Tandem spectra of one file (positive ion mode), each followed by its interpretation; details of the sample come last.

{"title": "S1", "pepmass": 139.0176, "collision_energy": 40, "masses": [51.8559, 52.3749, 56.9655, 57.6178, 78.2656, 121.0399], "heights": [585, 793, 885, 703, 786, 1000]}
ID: Reads as calcium adduct ion (CaC4H7N2O+). (p = 0.92). tR 15.0 min.

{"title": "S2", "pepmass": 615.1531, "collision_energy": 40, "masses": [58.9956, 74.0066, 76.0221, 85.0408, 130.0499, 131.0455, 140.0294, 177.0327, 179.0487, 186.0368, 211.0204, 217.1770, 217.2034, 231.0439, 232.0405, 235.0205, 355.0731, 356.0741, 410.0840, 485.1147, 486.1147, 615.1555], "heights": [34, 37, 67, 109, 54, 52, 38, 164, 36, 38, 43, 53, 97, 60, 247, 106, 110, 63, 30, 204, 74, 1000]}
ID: Precursor loses C5H7NO3 to 486.1147. tR 14.1 min.

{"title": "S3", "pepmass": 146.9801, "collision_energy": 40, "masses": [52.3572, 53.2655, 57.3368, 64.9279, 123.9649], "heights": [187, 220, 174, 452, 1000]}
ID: Reads as inorganic or metal-containing ion. (p = 0.80). tR 16.2 min.

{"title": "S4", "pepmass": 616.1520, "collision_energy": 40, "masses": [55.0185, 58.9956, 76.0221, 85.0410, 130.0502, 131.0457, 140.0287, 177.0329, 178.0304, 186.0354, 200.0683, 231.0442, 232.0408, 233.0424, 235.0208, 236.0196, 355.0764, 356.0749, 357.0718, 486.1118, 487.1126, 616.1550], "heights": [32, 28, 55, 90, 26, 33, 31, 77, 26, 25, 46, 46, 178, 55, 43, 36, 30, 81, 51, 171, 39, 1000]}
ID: Not annotated. tR 14.2 min.

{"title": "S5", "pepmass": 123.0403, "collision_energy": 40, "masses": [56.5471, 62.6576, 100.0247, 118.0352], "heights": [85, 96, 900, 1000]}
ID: Reads as magnesium adduct ion (MgC4H7N2O+). This scan alone may not settle the call. (p = 0.88). tR 22.6 min.

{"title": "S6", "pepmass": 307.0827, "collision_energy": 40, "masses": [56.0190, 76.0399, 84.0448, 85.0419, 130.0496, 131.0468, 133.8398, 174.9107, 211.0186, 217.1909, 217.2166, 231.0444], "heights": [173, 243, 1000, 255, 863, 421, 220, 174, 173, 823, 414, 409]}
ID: Unknown. The spectrum may be mixed. tR 14.1 min.

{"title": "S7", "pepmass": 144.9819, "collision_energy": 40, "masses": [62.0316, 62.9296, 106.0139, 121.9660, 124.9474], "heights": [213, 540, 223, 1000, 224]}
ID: Reads as inorganic or metal-containing ion. (p = 0.65). tR 17.3 min.

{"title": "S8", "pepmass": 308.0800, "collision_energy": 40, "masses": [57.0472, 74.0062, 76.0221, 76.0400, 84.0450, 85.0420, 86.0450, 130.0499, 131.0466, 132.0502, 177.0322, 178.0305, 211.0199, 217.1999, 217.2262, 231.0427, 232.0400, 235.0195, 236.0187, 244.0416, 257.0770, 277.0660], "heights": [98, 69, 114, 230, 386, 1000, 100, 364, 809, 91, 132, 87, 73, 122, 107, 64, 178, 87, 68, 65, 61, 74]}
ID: Reads as multiply charged ion. Another ion of the same compound would help confirm this. (p = 0.90) The spectrum may be mixed. tR 14.1 min.

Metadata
MS platform: Thermo Q Exactive Orbitrap
Material: DMEM with 10% fetal bovine serum
Treatment: untreated
Run type: medium control
This injection: group: NT; chromatography: HILIC; SeQuant ZIC-pHILIC 5um polymer, 150x2.1mm
Study: Identifying a tryptophan derivative in hydrogen peroxide-treated cell culture medium
Accession: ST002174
